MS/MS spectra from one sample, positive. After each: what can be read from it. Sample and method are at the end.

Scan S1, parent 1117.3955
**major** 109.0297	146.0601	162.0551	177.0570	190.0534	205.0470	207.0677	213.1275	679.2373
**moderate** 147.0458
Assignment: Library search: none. No confident formula. RT = 3.8 min

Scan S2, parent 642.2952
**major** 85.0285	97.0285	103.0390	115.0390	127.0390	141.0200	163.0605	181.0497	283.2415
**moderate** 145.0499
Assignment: Ion formula probably C27H48NO16+. Estimated probability 0.80. RT = 3.8 min.
Fragment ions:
  283.2415 C21H31+
  181.0497 C9H9O4+
  163.0605 C6H11O5+
  145.0499 C6H9O4+
  127.0390 C6H7O3+
  115.0390 C5H7O3+
  103.0390 C4H7O3+
  97.0285 C5H5O2+
  85.0285 C4H5O2+

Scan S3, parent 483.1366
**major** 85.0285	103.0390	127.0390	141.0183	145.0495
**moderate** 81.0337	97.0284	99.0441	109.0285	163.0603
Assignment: Ion formula probably C18H27O15+. Estimated probability 0.75. RT = 3.9 min.
Fragment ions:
  163.0603 C6H11O5+
  145.0495 C6H9O4+
  141.0183 C6H5O4+
  127.0390 C6H7O3+
  109.0285 C6H5O2+
  103.0390 C4H7O3+
  99.0441 C5H7O2+
  97.0284 C5H5O2+
  85.0285 C4H5O2+
  81.0337 C5H5O+

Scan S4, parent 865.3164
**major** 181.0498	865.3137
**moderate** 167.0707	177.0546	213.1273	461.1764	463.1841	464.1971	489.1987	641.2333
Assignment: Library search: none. No confident formula. RT = 3.9 min

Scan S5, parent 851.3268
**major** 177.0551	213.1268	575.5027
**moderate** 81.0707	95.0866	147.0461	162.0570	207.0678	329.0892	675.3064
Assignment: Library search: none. No confident formula. By mass alone: 95.0866 C7H11+, 81.0707 C6H9+. RT = 3.9 min

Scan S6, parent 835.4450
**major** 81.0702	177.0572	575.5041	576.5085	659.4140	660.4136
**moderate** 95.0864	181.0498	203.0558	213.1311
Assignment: C42H68NaO15+; most likely C42H68O15 as [M+Na]+. No structure assigned. RT = 4.0 min

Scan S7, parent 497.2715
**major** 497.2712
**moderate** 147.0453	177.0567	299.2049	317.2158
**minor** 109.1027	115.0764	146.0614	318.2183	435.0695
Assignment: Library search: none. No confident formula. By mass alone: 115.0764 C6H11O2+. RT = 4.0 min

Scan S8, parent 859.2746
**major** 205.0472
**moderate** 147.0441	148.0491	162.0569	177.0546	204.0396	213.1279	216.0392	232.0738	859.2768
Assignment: Ion formula probably C43H48NaO17+. Estimated probability 0.63. RT = 4.0 min.
Fragment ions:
  859.2768 C43H48NaO17+ (precursor)
  232.0738 C13H12O4+•
  216.0392 C10H9NaO4+•
  213.1279 C15H17O+
  205.0472 C9H10NaO4+
  204.0396 C9H9NaO4+•
  177.0546 C10H9O3+
  147.0441 C9H7O2+

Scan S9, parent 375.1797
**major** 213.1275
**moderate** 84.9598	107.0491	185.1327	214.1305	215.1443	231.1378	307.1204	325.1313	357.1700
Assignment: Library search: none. No confident formula. Mass differences fit H2O to 357.1700, C6H10O5 to 213.1275. RT = 4.2 min

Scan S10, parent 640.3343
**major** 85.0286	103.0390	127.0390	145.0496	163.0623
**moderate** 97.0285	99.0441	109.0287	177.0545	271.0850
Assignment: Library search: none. No confident formula. By mass alone: 103.0390 C4H7O3+, 85.0286 C4H5O2+. RT = 4.2 min

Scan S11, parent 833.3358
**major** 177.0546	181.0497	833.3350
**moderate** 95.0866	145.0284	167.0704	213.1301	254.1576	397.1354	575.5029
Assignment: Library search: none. No confident formula. By mass alone: 95.0866 C7H11+. RT = 4.2 min

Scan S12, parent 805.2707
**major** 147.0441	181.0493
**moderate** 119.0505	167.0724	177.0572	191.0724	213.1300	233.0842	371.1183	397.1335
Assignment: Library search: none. No confident formula. RT = 4.3 min

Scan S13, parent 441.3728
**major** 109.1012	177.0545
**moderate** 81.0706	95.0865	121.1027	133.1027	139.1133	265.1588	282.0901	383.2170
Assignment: Composition C30H49O2+; not identified further. This scan alone may not settle the call. Some main peaks are unassigned, so the spectrum may be mixed. RT = 4.3 min

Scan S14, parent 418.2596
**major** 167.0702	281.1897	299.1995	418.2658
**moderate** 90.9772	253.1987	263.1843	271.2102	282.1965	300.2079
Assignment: Ion formula probably C24H36NO5+. Estimated probability 0.69. RT = 4.4 min.
Fragment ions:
  300.2079 C20H28O2+•
  299.1995 C20H27O2+
  282.1965 C20H26O+•
  281.1897 C20H25O+
  263.1843 C13H27O5+
  167.0702 C9H11O3+

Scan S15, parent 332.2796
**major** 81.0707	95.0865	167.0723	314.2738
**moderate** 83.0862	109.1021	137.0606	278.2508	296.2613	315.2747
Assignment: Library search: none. No confident formula. By mass alone: 109.1021 C8H13+, 95.0865 C7H11+, 83.0862 C6H11+, 81.0707 C6H9+. RT = 4.4 min

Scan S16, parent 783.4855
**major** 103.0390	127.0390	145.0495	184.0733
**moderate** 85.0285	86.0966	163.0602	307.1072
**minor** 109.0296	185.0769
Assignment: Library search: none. No confident formula. By mass alone: 103.0390 C4H7O3+, 86.0966 C5H12N+, 85.0285 C4H5O2+. RT = 4.4 min

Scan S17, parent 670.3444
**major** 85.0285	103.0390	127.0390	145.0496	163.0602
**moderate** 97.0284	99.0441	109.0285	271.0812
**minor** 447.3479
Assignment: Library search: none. No confident formula. By mass alone: 103.0390 C4H7O3+, 85.0285 C4H5O2+. RT = 4.5 min

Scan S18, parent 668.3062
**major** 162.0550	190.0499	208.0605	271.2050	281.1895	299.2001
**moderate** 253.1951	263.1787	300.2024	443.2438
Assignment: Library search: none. No confident formula. RT = 4.6 min

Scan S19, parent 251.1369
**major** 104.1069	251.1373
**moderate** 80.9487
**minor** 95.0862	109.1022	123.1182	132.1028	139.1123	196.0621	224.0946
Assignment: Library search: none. No confident formula. By mass alone: 139.1123 C9H15O+, 132.1028 C6H14NO2+, 109.1022 C8H13+, 104.1069 C5H14NO+, 95.0862 C7H11+. Often a marker: 104.1069 (choline); isomers are possible. RT = 4.6 min

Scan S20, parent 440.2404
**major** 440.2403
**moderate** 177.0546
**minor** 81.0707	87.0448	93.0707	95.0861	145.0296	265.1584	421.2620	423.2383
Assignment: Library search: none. No confident formula. By mass alone: 95.0861 C7H11+, 93.0707 C7H9+, 87.0448 C4H7O2+, 81.0707 C6H9+. RT = 4.6 min

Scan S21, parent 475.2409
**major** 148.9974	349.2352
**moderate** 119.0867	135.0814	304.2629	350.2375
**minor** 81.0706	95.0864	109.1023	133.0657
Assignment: Ion formula probably C20H35N4O9+. The call may need more than this one scan. Estimated probability 0.56. RT = 4.7 min.
Fragment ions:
  349.2352 C16H33N2O6+
  135.0814 C9H11O+
  133.0657 C9H9O+
  119.0867 C9H11+
  109.1023 C8H13+
  95.0864 C7H11+
  81.0706 C6H9+

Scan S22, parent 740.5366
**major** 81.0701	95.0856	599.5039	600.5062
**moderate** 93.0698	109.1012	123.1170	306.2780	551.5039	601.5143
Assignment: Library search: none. No confident formula. By mass alone: 123.1170 C9H15+, 109.1012 C8H13+, 95.0856 C7H11+, 93.0698 C7H9+, 81.0701 C6H9+. RT = 4.8 min

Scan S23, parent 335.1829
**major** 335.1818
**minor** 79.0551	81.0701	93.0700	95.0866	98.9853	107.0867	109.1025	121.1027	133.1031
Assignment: Ion formula probably C17H28NaO5+. Estimated probability 0.59. RT = 5.1 min.
Fragment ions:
  335.1818 C17H28NaO5+ (precursor)
  107.0867 C8H11+
  95.0866 C7H11+
  93.0700 C7H9+
  81.0701 C6H9+
  79.0551 C6H7+

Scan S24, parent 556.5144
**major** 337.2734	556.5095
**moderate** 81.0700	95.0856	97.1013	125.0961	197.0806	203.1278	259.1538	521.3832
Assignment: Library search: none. No confident formula. By mass alone: 97.1013 C7H13+, 95.0856 C7H11+, 81.0700 C6H9+. RT = 5.9 min

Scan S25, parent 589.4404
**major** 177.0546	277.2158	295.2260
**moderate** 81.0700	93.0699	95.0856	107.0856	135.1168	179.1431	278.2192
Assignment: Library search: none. No confident formula. By mass alone: 135.1168 C10H15+, 107.0856 C8H11+, 95.0856 C7H11+, 93.0699 C7H9+, 81.0700 C6H9+. RT = 5.9 min

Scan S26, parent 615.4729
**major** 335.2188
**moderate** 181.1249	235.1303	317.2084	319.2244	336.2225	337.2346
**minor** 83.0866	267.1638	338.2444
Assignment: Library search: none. No confident formula. By mass alone: 83.0866 C6H11+. RT = 5.9 min

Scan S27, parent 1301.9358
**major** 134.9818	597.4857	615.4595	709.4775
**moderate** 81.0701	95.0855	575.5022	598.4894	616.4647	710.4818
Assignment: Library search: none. No confident formula. By mass alone: 95.0855 C7H11+, 81.0701 C6H9+. RT = 5.9 min

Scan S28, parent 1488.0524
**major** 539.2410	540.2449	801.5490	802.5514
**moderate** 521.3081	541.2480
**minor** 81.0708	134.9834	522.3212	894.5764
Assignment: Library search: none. No confident formula. By mass alone: 81.0708 C6H9+. RT = 6.8 min

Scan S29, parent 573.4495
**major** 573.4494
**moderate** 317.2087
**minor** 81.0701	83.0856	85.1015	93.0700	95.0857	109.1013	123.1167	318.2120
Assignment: Ion formula probably C34H62NaO5+. RT = 6.8 min.
Fragment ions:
  573.4494 C34H62NaO5+ (precursor)
  317.2087 C18H30NaO3+
  123.1167 C9H15+
  109.1013 C8H13+
  95.0857 C7H11+
  93.0700 C7H9+
  85.1015 C6H13+
  83.0856 C6H11+
  81.0701 C6H9+

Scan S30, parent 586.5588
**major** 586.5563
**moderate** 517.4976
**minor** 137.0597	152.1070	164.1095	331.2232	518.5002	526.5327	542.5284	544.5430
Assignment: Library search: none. No confident formula. RT = 6.9 min

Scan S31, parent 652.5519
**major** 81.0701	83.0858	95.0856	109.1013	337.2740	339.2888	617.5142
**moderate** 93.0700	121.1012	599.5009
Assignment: Ion formula probably C39H74NO6+. RT = 7.0 min.
Fragment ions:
  617.5142 C39H69O5+ (loss of H2O + NH3)
  599.5009 C39H67O4+ (loss of 2 H2O + NH3)
  339.2888 C21H39O3+
  337.2740 C21H37O3+
  121.1012 C9H13+
  109.1013 C8H13+
  95.0856 C7H11+
  93.0700 C7H9+
  83.0858 C6H11+
  81.0701 C6H9+

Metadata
Organism: Zea mays with Bacillus subtilis
Instrument: Q-Exactive
Preparation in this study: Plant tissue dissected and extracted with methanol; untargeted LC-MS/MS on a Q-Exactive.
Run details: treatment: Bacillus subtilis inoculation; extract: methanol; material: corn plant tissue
Dataset: Corn-Bacillus Interaction V
Repository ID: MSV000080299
